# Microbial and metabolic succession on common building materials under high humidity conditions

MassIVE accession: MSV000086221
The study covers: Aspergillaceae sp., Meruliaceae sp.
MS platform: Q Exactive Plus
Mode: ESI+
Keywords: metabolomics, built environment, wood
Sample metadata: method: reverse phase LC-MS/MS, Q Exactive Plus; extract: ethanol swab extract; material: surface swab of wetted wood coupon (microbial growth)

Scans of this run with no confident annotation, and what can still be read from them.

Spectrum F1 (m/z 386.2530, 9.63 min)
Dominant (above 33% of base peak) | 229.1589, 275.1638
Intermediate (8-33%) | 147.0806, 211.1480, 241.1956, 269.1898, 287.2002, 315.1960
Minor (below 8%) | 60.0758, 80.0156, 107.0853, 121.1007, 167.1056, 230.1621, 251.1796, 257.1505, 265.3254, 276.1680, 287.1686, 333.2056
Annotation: Small ions: 121.1007 C9H13+, 107.0853 C8H11+. Tentative formulas, best first: C20H36NO6+ 0.39. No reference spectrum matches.

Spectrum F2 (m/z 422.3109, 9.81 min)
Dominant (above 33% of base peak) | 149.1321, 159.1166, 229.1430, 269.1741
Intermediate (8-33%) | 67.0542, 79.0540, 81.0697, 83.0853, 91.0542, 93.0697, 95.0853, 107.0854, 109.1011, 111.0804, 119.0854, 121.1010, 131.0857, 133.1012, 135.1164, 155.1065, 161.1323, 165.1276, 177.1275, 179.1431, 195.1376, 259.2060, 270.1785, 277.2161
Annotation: Composition C21H44NO7+; not identified further. Likely class: Fatty Acyls.
Assigned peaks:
- 277.2161 C18H29O2+
- 259.2060 C18H27O+
- 229.1430 C12H21O4+
- 195.1376 C12H19O2+
- 179.1431 C12H19O+
- 177.1275 C12H17O+
- 165.1276 C11H17O+
- 161.1323 C12H17+
- 159.1166 C12H15+
- 155.1065 C9H15O2+
- 149.1321 C11H17+
- 135.1164 C10H15+
- 133.1012 C10H13+
- 131.0857 C10H11+
- 121.1010 C9H13+
- 119.0854 C9H11+
- 111.0804 C7H11O+
- 109.1011 C8H13+
- 107.0854 C8H11+
- 95.0853 C7H11+
- 93.0697 C7H9+
- 91.0542 C7H7+
- 83.0853 C6H11+
- 81.0697 C6H9+
- 79.0540 C6H7+
- 67.0542 C5H7+

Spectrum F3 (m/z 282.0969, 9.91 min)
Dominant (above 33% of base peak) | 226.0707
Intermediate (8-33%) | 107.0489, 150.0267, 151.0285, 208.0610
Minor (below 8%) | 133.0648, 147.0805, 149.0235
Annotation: Tentative composition C13H16NO6+.
Assigned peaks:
- 226.0707 C10H12NO5+
- 208.0610 C10H10NO4+
- 149.0235 C8H5O3+
- 147.0805 C10H11O+
- 133.0648 C9H9O+
- 107.0489 C7H7O+

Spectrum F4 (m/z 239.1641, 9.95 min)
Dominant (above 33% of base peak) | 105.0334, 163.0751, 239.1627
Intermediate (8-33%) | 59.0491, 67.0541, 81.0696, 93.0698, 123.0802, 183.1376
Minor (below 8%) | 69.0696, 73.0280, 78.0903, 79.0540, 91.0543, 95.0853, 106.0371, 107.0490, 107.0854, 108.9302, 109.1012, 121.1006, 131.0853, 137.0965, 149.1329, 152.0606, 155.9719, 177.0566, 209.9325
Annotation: C14H23O3+; most likely C14H22O3 as [M+H]+. No structure assigned.
Assigned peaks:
- 239.1627 C14H23O3+ (precursor)
- 183.1376 C11H19O2+
- 149.1329 C11H17+
- 137.0965 C9H13O+
- 131.0853 C10H11+
- 123.0802 C8H11O+
- 121.1006 C9H13+
- 109.1012 C8H13+
- 107.0854 C8H11+
- 107.0490 C7H7O+
- 105.0334 C7H5O+
- 95.0853 C7H11+
- 93.0698 C7H9+
- 91.0543 C7H7+
- 81.0696 C6H9+
- 79.0540 C6H7+
- 73.0280 C3H5O2+
- 69.0696 C5H9+
- 67.0541 C5H7+
- 59.0491 C3H7O+

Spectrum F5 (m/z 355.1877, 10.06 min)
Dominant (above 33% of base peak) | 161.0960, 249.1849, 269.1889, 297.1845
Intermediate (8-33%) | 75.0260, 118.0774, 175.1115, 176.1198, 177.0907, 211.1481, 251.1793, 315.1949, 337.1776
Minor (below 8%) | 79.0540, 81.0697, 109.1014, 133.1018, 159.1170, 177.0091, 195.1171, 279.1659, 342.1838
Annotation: Tentative composition C20H28NaO4+.
Assigned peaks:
- 337.1776 C20H26NaO3+
- 315.1949 C20H27O3+
- 297.1845 C20H25O2+
- 269.1889 C19H25O+
- 251.1793 C19H23+
- 249.1849 C16H25O2+
- 211.1481 C16H19+
- 195.1171 C15H15+
- 177.0907 C11H13O2+
- 176.1198 C12H16O+•
- 175.1115 C12H15O+
- 161.0960 C11H13O+
- 159.1170 C12H15+
- 133.1018 C10H13+
- 109.1014 C8H13+
- 81.0697 C6H9+
- 79.0540 C6H7+

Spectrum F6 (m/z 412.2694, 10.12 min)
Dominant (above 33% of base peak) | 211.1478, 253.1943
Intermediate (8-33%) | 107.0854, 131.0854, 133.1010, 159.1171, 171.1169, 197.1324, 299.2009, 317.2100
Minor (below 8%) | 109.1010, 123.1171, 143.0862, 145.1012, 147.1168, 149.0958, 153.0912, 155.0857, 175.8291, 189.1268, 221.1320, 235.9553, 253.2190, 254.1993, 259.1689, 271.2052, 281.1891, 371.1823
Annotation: C22H38NO6+; most likely C22H34O6 as [M+NH4]+. No structure assigned.
Assigned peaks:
- 317.2100 C20H29O3+
- 299.2009 C20H27O2+
- 281.1891 C20H25O+
- 271.2052 C19H27O+
- 253.1943 C19H25+
- 221.1320 C17H17+
- 211.1478 C16H19+
- 197.1324 C15H17+
- 189.1268 C13H17O+
- 171.1169 C13H15+
- 159.1171 C12H15+
- 155.0857 C12H11+
- 153.0912 C9H13O2+
- 147.1168 C11H15+
- 143.0862 C11H11+
- 133.1010 C10H13+
- 131.0854 C10H11+
- 123.1171 C9H15+
- 109.1010 C8H13+
- 107.0854 C8H11+

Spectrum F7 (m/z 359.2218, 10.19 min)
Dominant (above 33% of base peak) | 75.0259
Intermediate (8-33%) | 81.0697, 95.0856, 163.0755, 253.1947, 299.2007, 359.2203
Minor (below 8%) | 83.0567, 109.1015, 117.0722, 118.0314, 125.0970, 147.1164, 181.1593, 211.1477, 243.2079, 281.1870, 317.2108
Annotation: Tentative composition C22H31O4+. Some main peaks are unassigned, so the spectrum may be mixed.

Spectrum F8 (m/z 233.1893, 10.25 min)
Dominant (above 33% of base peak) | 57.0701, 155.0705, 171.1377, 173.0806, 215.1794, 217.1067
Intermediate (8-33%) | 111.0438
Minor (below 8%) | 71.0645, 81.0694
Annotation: Composition C16H25O+; not identified further. This scan alone may not settle the call. Some main peaks are unassigned, so the spectrum may be mixed.

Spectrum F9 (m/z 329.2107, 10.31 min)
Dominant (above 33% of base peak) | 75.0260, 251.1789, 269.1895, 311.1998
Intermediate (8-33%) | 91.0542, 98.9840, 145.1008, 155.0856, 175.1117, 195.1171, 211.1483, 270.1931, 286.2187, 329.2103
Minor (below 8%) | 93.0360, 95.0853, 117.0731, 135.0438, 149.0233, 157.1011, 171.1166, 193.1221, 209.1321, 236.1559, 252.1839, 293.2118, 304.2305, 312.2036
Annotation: C21H29O3+; most likely C21H28O3 as [M+H]+. No structure assigned.
Assigned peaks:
- 329.2103 C21H29O3+ (precursor)
- 311.1998 C21H27O2+
- 269.1895 C19H25O+
- 251.1789 C19H23+
- 211.1483 C16H19+
- 209.1321 C16H17+
- 195.1171 C15H15+
- 193.1221 C12H17O2+
- 175.1117 C12H15O+
- 171.1166 C13H15+
- 157.1011 C12H13+
- 155.0856 C12H11+
- 149.0233 C8H5O3+
- 145.1008 C11H13+
- 135.0438 C8H7O2+
- 95.0853 C7H11+
- 91.0542 C7H7+

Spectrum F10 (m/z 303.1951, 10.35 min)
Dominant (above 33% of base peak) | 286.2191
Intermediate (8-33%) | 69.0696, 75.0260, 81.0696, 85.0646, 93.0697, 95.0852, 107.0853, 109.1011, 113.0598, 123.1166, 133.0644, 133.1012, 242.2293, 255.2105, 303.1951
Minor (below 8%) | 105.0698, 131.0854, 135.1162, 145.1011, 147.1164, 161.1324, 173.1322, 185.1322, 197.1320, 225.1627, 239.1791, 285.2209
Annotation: Composition C19H27O3+; not identified further. Some main peaks are unassigned, so the spectrum may be mixed.

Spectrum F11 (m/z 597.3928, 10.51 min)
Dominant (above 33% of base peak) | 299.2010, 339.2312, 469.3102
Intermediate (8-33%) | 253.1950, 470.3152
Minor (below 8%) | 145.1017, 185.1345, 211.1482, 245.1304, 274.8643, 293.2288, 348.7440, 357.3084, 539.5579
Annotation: Tentative composition C40H53O4+. Likely class: Prenol lipids.
Assigned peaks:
- 469.3102 C33H41O2+
- 339.2312 C23H31O2+
- 299.2010 C20H27O2+
- 253.1950 C19H25+
- 211.1482 C16H19+
- 145.1017 C11H13+

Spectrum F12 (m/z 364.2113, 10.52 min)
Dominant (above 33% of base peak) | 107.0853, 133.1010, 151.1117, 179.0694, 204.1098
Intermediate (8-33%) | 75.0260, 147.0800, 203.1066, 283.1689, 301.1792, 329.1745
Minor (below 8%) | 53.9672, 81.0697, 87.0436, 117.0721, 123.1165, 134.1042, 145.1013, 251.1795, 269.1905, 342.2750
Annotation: Tentative composition C20H30NO5+.
Assigned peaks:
- 329.1745 C20H25O4+
- 301.1792 C19H25O3+
- 283.1689 C19H23O2+
- 269.1905 C19H25O+
- 251.1795 C19H23+
- 203.1066 C13H15O2+
- 179.0694 C10H11O3+
- 151.1117 C10H15O+
- 147.0800 C10H11O+
- 145.1013 C11H13+
- 133.1010 C10H13+
- 123.1165 C9H15+
- 107.0853 C8H11+
- 87.0436 C4H7O2+
- 81.0697 C6H9+

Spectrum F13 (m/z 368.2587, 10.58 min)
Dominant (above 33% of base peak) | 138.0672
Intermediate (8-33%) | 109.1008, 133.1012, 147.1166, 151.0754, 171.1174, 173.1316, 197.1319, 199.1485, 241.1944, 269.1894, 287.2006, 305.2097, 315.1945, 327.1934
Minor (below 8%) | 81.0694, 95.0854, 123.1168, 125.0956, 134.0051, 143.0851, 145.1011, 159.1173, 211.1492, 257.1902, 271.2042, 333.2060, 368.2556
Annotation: Tentative composition C24H34NO2+.
Assigned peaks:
- 368.2556 C24H34NO2+ (precursor)
- 287.2006 C19H27O2+
- 271.2042 C19H27O+
- 269.1894 C19H25O+
- 257.1902 C18H25O+
- 241.1944 C18H25+
- 199.1485 C15H19+
- 197.1319 C15H17+
- 173.1316 C13H17+
- 171.1174 C13H15+
- 159.1173 C12H15+
- 151.0754 C9H11O2+
- 147.1166 C11H15+
- 145.1011 C11H13+
- 143.0851 C11H11+
- 138.0672 C8H10O2+•
- 133.1012 C10H13+
- 125.0956 C8H13O+
- 123.1168 C9H15+
- 109.1008 C8H13+
- 95.0854 C7H11+
- 81.0694 C6H9+

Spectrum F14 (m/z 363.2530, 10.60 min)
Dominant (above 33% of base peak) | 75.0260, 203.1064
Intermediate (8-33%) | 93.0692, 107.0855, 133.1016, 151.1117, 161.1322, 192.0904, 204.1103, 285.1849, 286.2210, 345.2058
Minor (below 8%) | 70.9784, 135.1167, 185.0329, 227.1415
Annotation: Tentative composition C22H35O4+.
Assigned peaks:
- 285.1849 C19H25O2+
- 203.1064 C13H15O2+
- 161.1322 C12H17+
- 151.1117 C10H15O+
- 135.1167 C10H15+
- 133.1016 C10H13+
- 107.0855 C8H11+
- 93.0692 C7H9+
Chance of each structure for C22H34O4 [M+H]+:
- CCCCCCCC(=O)CCC1C=CC(=O)C1CC=CCCCC(=O)O 0.13
- none of these 0.87

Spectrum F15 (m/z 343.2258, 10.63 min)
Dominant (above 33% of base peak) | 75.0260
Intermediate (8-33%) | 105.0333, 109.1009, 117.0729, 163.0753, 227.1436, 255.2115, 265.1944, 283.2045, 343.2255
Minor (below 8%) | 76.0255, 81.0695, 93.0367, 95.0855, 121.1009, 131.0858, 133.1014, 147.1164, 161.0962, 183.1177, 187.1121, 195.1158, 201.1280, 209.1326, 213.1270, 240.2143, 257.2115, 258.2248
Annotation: Tentative composition C22H31O3+. This ion alone may not settle the call. Some main peaks are unassigned, so the spectrum may be mixed.
